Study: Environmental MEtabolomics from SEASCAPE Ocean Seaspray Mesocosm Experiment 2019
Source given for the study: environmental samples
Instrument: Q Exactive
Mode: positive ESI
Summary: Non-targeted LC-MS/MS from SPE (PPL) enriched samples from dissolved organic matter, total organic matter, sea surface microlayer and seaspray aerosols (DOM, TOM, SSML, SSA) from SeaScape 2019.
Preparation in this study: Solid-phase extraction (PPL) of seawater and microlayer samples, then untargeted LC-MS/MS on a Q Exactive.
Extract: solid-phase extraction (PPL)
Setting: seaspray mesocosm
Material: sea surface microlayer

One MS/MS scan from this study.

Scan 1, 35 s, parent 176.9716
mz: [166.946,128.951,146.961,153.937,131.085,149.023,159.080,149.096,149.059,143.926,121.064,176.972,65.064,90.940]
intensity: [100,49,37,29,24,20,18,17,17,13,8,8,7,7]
Reads as inorganic or metal-containing ion. A better scan would help confirm this.
